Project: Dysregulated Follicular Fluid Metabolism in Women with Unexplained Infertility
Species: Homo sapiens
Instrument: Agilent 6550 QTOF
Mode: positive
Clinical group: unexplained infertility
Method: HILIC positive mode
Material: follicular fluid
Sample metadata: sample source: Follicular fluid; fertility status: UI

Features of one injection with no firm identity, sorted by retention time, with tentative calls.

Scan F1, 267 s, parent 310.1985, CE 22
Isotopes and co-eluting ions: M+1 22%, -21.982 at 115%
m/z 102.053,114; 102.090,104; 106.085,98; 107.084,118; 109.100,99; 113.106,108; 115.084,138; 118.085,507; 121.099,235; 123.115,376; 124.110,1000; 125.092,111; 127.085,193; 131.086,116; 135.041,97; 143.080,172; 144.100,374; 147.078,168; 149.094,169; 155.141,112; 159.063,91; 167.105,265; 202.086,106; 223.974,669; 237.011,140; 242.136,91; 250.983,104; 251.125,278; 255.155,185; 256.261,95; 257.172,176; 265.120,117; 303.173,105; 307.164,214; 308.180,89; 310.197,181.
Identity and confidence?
Ion formula probably C15H29NNaO4+. This ion alone may not settle the call.

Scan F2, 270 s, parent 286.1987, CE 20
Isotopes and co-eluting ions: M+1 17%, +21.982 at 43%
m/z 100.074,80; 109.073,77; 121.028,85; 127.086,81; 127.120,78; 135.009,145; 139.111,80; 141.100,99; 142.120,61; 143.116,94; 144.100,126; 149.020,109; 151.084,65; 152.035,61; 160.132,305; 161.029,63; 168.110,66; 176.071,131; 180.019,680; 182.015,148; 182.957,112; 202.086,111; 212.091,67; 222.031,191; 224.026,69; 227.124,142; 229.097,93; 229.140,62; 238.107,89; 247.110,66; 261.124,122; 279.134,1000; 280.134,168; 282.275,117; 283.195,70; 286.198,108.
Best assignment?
Neutral losses: C3H9N to 227.124.

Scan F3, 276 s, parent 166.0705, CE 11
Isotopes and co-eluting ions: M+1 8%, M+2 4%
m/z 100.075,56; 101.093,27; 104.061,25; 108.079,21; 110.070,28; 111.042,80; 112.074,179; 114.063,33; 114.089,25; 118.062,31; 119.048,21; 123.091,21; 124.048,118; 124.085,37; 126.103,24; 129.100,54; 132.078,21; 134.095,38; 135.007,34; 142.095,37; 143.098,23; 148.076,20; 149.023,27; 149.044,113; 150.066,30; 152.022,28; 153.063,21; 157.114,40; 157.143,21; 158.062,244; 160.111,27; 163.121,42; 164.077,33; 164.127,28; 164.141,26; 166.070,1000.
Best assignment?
Neutral losses: NH3 to 149.044. Small ions: 110.070 C5H8N3+.

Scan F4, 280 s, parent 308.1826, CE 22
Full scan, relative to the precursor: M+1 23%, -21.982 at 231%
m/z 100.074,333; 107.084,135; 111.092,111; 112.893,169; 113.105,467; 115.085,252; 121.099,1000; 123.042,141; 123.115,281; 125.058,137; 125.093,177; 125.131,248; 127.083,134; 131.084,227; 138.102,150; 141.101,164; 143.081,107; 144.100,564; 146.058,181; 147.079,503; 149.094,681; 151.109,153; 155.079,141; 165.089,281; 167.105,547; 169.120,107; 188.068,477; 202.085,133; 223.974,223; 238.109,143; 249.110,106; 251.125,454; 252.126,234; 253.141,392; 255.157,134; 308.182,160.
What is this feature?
Ion formula probably C17H26NO4+.
Assigned peaks: 308.182 C17H26NO4+ (precursor); 255.157 C14H23O4+ loss of C3H3N; 253.141 C14H21O4+ loss of C3H5N; 251.125 C14H19O4+ loss of C3H7N; 249.110 C14H17O4+ loss of C3H9N; 169.120 C10H17O2+ loss of C7H9NO2; 167.105 C10H15O2+ loss of C7H11NO2; 165.089 C10H13O2+ loss of C7H13NO2; 149.094 C10H13O+ loss of C7H13NO3; 147.079 C10H11O+ loss of C7H15NO3; 146.058 C9H8NO+ loss of C8H18O3; 131.084 C10H11+ loss of C7H15NO4; 125.131 C9H17+ loss of C8H9NO4; 125.058 C7H9O2+ loss of C10H17NO2; 123.042 C7H7O2+ loss of C10H19NO2; 121.099 C9H13+ loss of C8H13NO4; 107.084 C8H11+; 100.074 C5H10NO+

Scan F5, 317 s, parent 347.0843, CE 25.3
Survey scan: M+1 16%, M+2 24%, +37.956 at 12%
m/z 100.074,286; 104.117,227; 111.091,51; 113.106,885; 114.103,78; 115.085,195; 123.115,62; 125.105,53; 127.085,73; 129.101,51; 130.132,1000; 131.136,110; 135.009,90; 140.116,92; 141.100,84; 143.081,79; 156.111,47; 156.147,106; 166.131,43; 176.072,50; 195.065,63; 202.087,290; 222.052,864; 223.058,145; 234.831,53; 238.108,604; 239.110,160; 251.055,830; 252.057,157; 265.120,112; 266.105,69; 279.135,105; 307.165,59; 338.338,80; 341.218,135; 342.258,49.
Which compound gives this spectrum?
Small ions: 140.116 C7H14N3+, 130.132 C6H16N3+, 125.105 C7H13N2+, 115.085 C5H11N2O+, 113.106 C6H13N2+, 111.091 C6H11N2+, 104.117 C4H14N3+.

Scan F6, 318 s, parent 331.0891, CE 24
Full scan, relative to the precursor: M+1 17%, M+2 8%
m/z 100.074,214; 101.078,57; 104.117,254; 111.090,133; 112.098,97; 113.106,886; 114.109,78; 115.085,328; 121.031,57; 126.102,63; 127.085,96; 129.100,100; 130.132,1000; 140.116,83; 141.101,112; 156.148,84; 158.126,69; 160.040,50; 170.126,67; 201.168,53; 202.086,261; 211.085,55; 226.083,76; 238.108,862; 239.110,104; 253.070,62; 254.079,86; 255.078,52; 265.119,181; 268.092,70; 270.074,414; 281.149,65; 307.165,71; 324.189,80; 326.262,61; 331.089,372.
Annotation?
Small ions: 141.101 C7H13N2O+, 140.116 C7H14N3+, 130.132 C6H16N3+, 115.085 C5H11N2O+, 113.106 C6H13N2+, 111.090 C6H11N2+, 104.117 C4H14N3+.

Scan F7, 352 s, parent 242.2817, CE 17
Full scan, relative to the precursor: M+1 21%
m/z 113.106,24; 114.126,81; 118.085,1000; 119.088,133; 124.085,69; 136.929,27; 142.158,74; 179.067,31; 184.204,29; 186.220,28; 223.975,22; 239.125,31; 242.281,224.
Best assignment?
Small ions: 142.158 C9H20N+, 114.126 C7H16N+.

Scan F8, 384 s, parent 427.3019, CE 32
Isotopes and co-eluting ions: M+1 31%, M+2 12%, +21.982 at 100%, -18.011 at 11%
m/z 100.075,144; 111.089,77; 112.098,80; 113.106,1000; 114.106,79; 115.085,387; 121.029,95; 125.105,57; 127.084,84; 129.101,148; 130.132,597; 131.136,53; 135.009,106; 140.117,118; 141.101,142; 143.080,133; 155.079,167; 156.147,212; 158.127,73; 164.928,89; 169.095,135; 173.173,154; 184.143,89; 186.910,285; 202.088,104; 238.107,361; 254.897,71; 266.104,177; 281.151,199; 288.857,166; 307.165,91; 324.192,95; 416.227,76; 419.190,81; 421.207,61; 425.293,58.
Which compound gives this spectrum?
Small ions: 158.127 C7H16N3O+, 156.147 C8H18N3+, 143.080 C6H11N2O2+, 130.132 C6H16N3+, 125.105 C7H13N2+, 115.085 C5H11N2O+, 113.106 C6H13N2+.

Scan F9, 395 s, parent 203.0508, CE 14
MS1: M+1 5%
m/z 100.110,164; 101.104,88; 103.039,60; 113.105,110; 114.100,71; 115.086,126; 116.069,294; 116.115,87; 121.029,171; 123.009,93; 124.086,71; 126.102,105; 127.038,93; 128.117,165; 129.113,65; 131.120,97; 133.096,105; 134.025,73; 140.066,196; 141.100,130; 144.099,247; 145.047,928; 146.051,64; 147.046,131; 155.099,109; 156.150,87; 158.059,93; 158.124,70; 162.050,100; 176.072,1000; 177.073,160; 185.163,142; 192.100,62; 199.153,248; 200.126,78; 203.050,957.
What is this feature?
Small ions: 103.039 C4H7O3+.

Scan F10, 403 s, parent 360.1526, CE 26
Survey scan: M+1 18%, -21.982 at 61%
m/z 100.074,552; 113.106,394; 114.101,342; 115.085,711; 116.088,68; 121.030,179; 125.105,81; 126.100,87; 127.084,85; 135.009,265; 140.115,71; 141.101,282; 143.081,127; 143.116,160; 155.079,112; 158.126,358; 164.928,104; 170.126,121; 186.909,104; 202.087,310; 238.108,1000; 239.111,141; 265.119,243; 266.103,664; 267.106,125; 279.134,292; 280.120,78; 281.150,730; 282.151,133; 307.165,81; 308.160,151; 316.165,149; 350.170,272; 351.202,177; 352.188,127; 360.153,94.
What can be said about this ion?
Small ions: 115.085 C5H11N2O+, 114.101 C5H12N3+, 113.106 C6H13N2+.

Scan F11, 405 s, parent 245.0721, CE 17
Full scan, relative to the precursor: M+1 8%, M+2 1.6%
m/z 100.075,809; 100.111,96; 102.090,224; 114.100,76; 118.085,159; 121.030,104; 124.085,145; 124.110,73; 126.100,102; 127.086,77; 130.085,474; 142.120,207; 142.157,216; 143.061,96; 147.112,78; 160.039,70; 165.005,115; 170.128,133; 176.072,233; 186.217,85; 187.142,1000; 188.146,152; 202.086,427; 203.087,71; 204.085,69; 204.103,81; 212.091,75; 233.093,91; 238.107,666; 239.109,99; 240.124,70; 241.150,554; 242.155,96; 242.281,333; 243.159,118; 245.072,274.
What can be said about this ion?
Small ions: 124.085 C6H10N3+, 118.085 C5H12NO2+.

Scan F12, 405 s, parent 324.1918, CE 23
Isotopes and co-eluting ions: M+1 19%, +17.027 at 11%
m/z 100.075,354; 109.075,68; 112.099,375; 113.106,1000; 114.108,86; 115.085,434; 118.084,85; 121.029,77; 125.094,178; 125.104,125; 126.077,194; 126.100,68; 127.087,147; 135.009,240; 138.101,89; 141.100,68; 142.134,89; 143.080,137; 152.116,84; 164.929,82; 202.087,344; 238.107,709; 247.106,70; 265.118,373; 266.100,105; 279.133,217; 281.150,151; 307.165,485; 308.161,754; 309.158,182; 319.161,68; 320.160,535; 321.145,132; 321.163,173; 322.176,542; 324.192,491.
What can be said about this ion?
Neutral losses: NH3 to 307.165, C2H7N to 279.133, C3H9N to 265.118. Small ions: 152.116 C8H14N3+, 143.080 C6H11N2O2+, 138.101 C7H12N3+, 115.085 C5H11N2O+, 113.106 C6H13N2+, 109.075 C6H9N2+. Tentative formulas, best first: C13H30N3O4S+ 0.47.

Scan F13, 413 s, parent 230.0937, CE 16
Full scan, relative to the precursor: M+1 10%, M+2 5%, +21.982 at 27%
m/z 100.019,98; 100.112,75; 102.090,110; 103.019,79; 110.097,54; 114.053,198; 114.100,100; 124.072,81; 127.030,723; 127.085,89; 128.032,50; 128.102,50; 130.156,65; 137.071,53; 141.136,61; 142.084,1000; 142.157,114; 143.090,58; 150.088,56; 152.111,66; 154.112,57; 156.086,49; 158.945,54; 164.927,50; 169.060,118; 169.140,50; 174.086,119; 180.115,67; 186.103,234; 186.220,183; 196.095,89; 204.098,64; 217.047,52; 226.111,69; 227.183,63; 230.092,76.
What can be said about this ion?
Neutral losses: CO2 to 186.103. Small ions: 114.053 C5H8NO2+, 100.112 C6H14N+.

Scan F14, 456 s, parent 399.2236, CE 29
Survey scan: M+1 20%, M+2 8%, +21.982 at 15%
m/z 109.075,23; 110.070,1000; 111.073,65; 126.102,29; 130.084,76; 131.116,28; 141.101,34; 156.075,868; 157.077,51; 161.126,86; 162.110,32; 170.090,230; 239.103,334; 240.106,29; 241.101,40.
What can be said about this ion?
Small ions: 170.090 C7H12N3O2+, 156.075 C6H10N3O2+, 110.070 C5H8N3+. Possible markers: 110.070 (histidine immonium).

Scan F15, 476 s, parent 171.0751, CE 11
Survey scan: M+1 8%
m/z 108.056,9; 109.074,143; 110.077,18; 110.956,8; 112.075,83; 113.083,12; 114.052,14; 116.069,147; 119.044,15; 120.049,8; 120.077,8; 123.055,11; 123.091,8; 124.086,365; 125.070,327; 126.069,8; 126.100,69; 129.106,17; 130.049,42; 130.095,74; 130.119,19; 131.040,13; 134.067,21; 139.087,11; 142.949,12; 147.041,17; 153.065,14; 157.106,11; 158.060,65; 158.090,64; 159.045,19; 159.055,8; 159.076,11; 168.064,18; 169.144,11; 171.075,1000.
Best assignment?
The ion is C7H11N2O3+.

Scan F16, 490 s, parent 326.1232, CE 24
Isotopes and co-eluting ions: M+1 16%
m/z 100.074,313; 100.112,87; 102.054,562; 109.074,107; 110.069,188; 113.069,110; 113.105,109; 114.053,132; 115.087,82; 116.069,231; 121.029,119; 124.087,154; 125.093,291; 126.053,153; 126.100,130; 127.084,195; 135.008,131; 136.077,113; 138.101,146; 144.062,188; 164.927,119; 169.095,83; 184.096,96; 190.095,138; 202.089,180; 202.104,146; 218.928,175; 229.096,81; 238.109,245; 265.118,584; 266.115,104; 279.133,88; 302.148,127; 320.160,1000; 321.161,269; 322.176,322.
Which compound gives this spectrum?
Small ions: 138.101 C7H12N3+, 116.069 C5H10NO2+, 109.074 C6H9N2+, 102.054 C4H8NO2+, 100.112 C6H14N+.
